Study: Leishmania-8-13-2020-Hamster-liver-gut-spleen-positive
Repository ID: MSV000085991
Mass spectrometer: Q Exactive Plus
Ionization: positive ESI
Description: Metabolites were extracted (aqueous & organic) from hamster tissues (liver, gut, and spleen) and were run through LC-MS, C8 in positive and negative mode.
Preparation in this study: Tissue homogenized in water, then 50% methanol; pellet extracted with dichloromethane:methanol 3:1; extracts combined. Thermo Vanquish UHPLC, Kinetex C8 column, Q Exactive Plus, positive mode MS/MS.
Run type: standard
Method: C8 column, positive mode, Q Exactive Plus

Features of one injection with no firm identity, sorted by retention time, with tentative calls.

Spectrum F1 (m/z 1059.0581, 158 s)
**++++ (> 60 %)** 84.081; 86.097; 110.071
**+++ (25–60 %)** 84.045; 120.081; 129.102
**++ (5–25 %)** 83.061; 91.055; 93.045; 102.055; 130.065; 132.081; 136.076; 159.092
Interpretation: Fragments with one fitting formula: 159.092 C10H11N2+, 136.076 C8H10NO+, 132.081 C9H10N+, 130.065 C9H8N+, 129.102 C6H13N2O+, 120.081 C8H10N+, 110.071 C5H8N3+, 102.055 C4H8NO2+, 93.045 C5H5N2+, 91.055 C7H7+, 86.097 C5H12N+, 84.081 C5H10N+, 84.045 C4H6NO+, 83.061 C4H7N2+. Often a marker: 136.076 (tyrosine immonium), 120.081 (phenylalanine immonium), 110.071 (histidine immonium); isomers are possible. Formula: undetermined. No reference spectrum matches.

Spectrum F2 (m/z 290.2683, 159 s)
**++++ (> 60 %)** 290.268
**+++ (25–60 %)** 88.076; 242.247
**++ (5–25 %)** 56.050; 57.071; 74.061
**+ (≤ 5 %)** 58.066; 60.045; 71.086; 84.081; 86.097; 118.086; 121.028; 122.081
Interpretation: C16H36NO3+; most likely C16H35NO3 as [M+H]+. No structure assigned. Class: Organonitrogen compounds.
Possible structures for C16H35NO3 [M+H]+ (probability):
  0.49 N,N-bis(2-hydroxyethyl)dodecan-1-amine oxide, CCCCCCCCCCCC[N+]([O-])(CCO)CCO
  0.51 not listed
Assigned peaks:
  m/z 290.268 C16H36NO3+ (precursor)
  m/z 242.247 C15H32NO+ loss of CH4O2
  m/z 122.081 C4H12NO3+
  m/z 118.086 C5H12NO2+
  m/z 88.076 C4H10NO+
  m/z 86.097 C5H12N+
  m/z 84.081 C5H10N+
  m/z 74.061 C3H8NO+
  m/z 71.086 C5H11+
  m/z 60.045 C2H6NO+
  m/z 58.066 C3H8N+
  m/z 57.071 C4H9+
  m/z 56.050 C3H6N+

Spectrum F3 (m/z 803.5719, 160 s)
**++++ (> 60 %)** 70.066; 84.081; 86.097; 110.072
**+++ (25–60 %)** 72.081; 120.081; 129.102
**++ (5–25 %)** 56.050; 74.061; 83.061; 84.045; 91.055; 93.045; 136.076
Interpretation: Fragments with one fitting formula: 136.076 C8H10NO+, 129.102 C6H13N2O+, 120.081 C8H10N+, 110.072 C5H8N3+, 93.045 C5H5N2+, 91.055 C7H7+, 86.097 C5H12N+, 84.081 C5H10N+, 84.045 C4H6NO+, 83.061 C4H7N2+, 74.061 C3H8NO+, 72.081 C4H10N+, 70.066 C4H8N+, 56.050 C3H6N+. Often a marker: 136.076 (tyrosine immonium), 120.081 (phenylalanine immonium), 110.072 (histidine immonium); isomers are possible. Formula: undetermined. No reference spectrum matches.

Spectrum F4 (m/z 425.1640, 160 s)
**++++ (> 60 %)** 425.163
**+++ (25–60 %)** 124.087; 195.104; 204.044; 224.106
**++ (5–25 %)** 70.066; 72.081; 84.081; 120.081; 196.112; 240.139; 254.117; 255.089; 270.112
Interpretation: Fragments with one fitting formula: 124.087 C6H10N3+, 120.081 C8H10N+, 84.081 C5H10N+, 72.081 C4H10N+, 70.066 C4H8N+. Often a marker: 120.081 (phenylalanine immonium), 84.081 (lysine or pipecolate immonium), 70.066 (proline immonium); isomers are possible. Formula: undetermined. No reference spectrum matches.

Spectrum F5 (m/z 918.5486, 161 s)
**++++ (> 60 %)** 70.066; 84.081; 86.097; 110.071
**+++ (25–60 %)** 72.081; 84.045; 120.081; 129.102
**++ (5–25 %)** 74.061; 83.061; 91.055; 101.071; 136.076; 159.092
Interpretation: Fragments with one fitting formula: 159.092 C10H11N2+, 136.076 C8H10NO+, 129.102 C6H13N2O+, 120.081 C8H10N+, 110.071 C5H8N3+, 101.071 C4H9N2O+, 91.055 C7H7+, 86.097 C5H12N+, 84.081 C5H10N+, 84.045 C4H6NO+, 83.061 C4H7N2+, 74.061 C3H8NO+, 72.081 C4H10N+, 70.066 C4H8N+. Often a marker: 136.076 (tyrosine immonium), 120.081 (phenylalanine immonium), 110.071 (histidine immonium); isomers are possible. Formula: undetermined. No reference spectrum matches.

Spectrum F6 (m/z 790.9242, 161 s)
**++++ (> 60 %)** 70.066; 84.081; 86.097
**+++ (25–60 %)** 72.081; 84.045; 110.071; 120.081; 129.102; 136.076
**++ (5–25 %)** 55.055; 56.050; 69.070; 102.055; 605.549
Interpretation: Fragments with one fitting formula: 136.076 C8H10NO+, 129.102 C6H13N2O+, 120.081 C8H10N+, 110.071 C5H8N3+, 102.055 C4H8NO2+, 86.097 C5H12N+, 84.081 C5H10N+, 84.045 C4H6NO+, 72.081 C4H10N+, 70.066 C4H8N+, 69.070 C5H9+, 56.050 C3H6N+, 55.055 C4H7+. Often a marker: 136.076 (tyrosine immonium), 120.081 (phenylalanine immonium), 110.071 (histidine immonium); isomers are possible. Formula: undetermined. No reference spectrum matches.

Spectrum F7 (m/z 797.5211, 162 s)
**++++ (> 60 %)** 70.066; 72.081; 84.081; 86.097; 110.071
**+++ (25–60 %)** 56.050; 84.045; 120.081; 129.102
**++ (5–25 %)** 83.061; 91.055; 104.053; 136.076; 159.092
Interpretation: Fragments with one fitting formula: 159.092 C10H11N2+, 136.076 C8H10NO+, 129.102 C6H13N2O+, 120.081 C8H10N+, 110.071 C5H8N3+, 91.055 C7H7+, 86.097 C5H12N+, 84.081 C5H10N+, 84.045 C4H6NO+, 83.061 C4H7N2+, 72.081 C4H10N+, 70.066 C4H8N+, 56.050 C3H6N+. Often a marker: 136.076 (tyrosine immonium), 120.081 (phenylalanine immonium), 110.071 (histidine immonium); isomers are possible. Formula: undetermined. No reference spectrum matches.

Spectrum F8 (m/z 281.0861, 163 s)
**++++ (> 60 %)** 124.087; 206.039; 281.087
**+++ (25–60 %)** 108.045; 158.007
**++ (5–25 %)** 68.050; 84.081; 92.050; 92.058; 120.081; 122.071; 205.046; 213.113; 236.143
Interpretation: Fragments with one fitting formula: 124.087 C6H10N3+, 122.071 C6H8N3+, 68.050 C4H6N+. Formula: undetermined. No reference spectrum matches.

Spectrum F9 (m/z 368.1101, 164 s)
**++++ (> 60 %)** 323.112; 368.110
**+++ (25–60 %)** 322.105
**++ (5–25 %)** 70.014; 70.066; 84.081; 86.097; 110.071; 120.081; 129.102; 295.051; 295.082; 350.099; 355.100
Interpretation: Fragments with one fitting formula: 120.081 C8H10N+, 110.071 C5H8N3+, 86.097 C5H12N+, 84.081 C5H10N+, 70.066 C4H8N+. Ranked ion formulas (unconfirmed): C16H14N7O4+ 0.12. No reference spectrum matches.

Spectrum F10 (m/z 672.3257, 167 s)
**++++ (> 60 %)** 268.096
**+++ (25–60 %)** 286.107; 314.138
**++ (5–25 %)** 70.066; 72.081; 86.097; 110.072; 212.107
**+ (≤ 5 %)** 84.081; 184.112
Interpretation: Fragments with one fitting formula: 110.072 C5H8N3+, 86.097 C5H12N+, 72.081 C4H10N+, 70.066 C4H8N+. Formula: undetermined. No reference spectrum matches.

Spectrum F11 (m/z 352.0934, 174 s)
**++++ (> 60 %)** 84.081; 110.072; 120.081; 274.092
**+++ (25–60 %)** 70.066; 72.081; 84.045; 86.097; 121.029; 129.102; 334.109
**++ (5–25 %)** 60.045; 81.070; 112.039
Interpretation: Fragments with one fitting formula: 129.102 C6H13N2O+, 120.081 C8H10N+, 112.039 C5H6NO2+, 110.072 C5H8N3+, 86.097 C5H12N+, 84.081 C5H10N+, 84.045 C4H6NO+, 81.070 C6H9+, 72.081 C4H10N+, 70.066 C4H8N+, 60.045 C2H6NO+. Often a marker: 120.081 (phenylalanine immonium), 110.072 (histidine immonium), 86.097 (leucine or isoleucine immonium); isomers are possible. Formula: undetermined. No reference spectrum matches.

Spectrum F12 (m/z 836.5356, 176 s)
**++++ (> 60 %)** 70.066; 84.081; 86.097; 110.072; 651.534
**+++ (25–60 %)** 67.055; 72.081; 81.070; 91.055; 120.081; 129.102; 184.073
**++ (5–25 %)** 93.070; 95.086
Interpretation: Fragments with one fitting formula: 129.102 C6H13N2O+, 120.081 C8H10N+, 110.072 C5H8N3+, 95.086 C7H11+, 93.070 C7H9+, 91.055 C7H7+, 86.097 C5H12N+, 84.081 C5H10N+, 81.070 C6H9+, 72.081 C4H10N+, 70.066 C4H8N+, 67.055 C5H7+. Often a marker: 120.081 (phenylalanine immonium), 110.072 (histidine immonium), 91.055 (benzyl or tropylium); isomers are possible. Formula: undetermined. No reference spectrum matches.

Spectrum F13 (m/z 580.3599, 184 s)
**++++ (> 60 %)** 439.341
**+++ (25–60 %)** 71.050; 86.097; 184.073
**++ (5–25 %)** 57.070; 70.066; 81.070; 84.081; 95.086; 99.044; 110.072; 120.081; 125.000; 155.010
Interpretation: Ion formula C28H55NO9P+; adduct and structure open. Class: Glycerophospholipids.
Assigned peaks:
  m/z 184.073 C5H15NO4P+
  m/z 155.010 C3H8O5P+
  m/z 125.000 C2H6O4P+
  m/z 120.081 C8H10N+
  m/z 99.044 C5H7O2+
  m/z 95.086 C7H11+
  m/z 86.097 C5H12N+
  m/z 84.081 C5H10N+
  m/z 81.070 C6H9+
  m/z 71.050 C4H7O+
  m/z 70.066 C4H8N+
  m/z 57.070 C4H9+

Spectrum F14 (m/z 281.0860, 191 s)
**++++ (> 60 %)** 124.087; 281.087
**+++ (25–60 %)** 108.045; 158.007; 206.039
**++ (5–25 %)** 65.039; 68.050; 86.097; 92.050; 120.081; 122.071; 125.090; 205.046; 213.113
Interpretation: Fragments with one fitting formula: 124.087 C6H10N3+, 122.071 C6H8N3+, 68.050 C4H6N+, 65.039 C5H5+. Formula: undetermined. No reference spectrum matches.

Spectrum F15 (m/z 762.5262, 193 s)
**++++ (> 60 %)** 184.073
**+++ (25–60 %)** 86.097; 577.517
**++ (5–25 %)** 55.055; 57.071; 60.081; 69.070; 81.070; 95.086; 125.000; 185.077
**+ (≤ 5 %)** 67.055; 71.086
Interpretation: Probably PS 34:1, C40H76NO10P, as [M+H]+.
Assigned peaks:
  m/z 184.073 C5H15NO4P+
  m/z 125.000 C2H6O4P+
  m/z 95.086 C7H11+
  m/z 86.097 C5H12N+
  m/z 81.070 C6H9+
  m/z 71.086 C5H11+
  m/z 69.070 C5H9+
  m/z 67.055 C5H7+
  m/z 60.081 C3H10N+
  m/z 57.071 C4H9+
  m/z 55.055 C4H7+

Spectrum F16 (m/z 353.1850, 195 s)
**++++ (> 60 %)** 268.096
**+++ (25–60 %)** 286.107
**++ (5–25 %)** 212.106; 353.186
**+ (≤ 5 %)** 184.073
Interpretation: Ion formula C21H25N2O3+; adduct and structure open.

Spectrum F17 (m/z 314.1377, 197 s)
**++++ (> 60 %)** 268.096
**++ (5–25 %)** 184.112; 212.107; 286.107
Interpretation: Coumarin 314, CCOC(=O)c1cc2cc3c4c(c2oc1=O)CCCN4CCC3; C18H19NO4, [M+H]+. No standard was run.

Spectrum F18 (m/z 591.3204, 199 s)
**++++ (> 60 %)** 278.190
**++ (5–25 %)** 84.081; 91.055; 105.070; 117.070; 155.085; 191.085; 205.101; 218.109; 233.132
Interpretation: Tentative composition C38H43N2O4+.

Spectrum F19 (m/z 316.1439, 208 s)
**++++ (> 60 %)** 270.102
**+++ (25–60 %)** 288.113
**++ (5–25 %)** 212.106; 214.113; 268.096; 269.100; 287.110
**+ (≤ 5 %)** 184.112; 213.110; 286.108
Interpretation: Mass differences fit C2H4 to 288.113, C2H6O to 270.102. Ranked ion formulas (unconfirmed): C20H18N3O+ 0.36. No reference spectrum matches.

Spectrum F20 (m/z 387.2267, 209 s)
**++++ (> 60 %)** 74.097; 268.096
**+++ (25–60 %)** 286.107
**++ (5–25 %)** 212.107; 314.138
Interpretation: C22H31N2O4+; most likely C22H30N2O4 as [M+H]+. No structure assigned.

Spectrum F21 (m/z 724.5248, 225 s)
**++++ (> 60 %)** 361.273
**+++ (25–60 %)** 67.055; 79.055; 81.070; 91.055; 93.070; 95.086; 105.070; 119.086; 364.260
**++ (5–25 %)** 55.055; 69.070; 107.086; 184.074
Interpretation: Ion formula C41H75NO7P+; adduct and structure open. Class: Glycerophospholipids.
Assigned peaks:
  m/z 364.260 C22H36O4+•
  m/z 184.074 C5H15NO4P+
  m/z 119.086 C9H11+
  m/z 107.086 C8H11+
  m/z 105.070 C8H9+
  m/z 95.086 C7H11+
  m/z 93.070 C7H9+
  m/z 91.055 C7H7+
  m/z 81.070 C6H9+
  m/z 79.055 C6H7+
  m/z 69.070 C5H9+
  m/z 67.055 C5H7+
  m/z 55.055 C4H7+

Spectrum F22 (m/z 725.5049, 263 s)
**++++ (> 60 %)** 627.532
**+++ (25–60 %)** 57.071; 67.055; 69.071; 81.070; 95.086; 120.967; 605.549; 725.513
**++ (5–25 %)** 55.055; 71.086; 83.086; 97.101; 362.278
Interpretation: Probably PA 36:1, C39H75O8P, as [M+Na]+.
Assigned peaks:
  m/z 725.513 C39H75NaO8P+ (precursor)
  m/z 627.532 C39H72NaO4+ loss of H3PO4
  m/z 605.549 C37H74NaO4+
  m/z 97.101 C7H13+
  m/z 95.086 C7H11+
  m/z 83.086 C6H11+
  m/z 81.070 C6H9+
  m/z 71.086 C5H11+
  m/z 69.071 C5H9+
  m/z 67.055 C5H7+
  m/z 57.071 C4H9+
  m/z 55.055 C4H7+

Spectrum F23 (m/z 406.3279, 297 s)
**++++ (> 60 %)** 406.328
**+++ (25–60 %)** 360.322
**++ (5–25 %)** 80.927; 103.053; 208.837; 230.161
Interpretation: Ion formula C23H45NNaO3+; adduct and structure open. Another ion of the same compound would help confirm this.

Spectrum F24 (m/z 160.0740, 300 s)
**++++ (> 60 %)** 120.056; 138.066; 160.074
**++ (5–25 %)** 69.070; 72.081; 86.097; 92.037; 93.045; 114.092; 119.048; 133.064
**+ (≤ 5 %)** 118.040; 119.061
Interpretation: Mass differences fit HCN to 133.064. Fragments with one fitting formula: 120.056 C6H6N3+, 93.045 C5H5N2+, 72.081 C4H10N+, 69.070 C5H9+. Formula: undetermined. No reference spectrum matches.

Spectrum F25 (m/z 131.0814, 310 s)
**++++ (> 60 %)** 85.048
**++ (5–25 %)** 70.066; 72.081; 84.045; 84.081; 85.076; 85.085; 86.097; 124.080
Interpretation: Tentative composition C5H11N2O2+. Much of the strong signal is not assigned to this ion.

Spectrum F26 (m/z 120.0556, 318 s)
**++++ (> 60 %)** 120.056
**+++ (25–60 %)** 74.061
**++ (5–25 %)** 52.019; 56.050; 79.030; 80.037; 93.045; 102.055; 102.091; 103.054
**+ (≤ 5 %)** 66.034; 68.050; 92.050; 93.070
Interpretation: Ion formula C6H6N3+; adduct and structure open. A better scan would help confirm this.

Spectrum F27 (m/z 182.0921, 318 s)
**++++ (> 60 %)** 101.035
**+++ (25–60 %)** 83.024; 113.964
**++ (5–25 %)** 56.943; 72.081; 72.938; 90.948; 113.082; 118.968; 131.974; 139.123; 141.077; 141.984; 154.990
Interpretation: Fragments with one fitting formula: 141.077 C5H9N4O+, 113.082 C4H9N4+, 101.035 C3H5N2O2+, 83.024 C3H3N2O+, 72.081 C4H10N+. Ranked ion formulas (unconfirmed): C8H12N3O2+ 0.17. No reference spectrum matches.

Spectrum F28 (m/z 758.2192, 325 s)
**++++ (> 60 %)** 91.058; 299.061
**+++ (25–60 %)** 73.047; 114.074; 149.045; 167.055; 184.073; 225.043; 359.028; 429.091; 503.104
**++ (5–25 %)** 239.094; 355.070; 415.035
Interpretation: Fragments with one fitting formula: 149.045 C5H9O5+. Formula: undetermined. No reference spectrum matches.

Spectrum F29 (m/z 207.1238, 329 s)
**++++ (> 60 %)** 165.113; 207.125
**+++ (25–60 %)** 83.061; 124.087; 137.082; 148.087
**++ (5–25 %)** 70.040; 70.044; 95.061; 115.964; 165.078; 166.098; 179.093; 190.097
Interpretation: Tentative composition C10H15N4O+.
Assigned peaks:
  m/z 207.125 C10H15N4O+ (precursor)
  m/z 190.097 C10H12N3O+ loss of NH3
  m/z 179.093 C8H11N4O+ loss of C2H4
  m/z 166.098 C8H12N3O+ loss of C2H3N
  m/z 165.113 C8H13N4+ loss of C2H2O
  m/z 165.078 C7H9N4O+ loss of C3H6
  m/z 148.087 C8H10N3+ loss of C2H5NO
  m/z 137.082 C6H9N4+ loss of C4H6O
  m/z 124.087 C6H10N3+ loss of C4H5NO
  m/z 95.061 C5H7N2+
  m/z 83.061 C4H7N2+
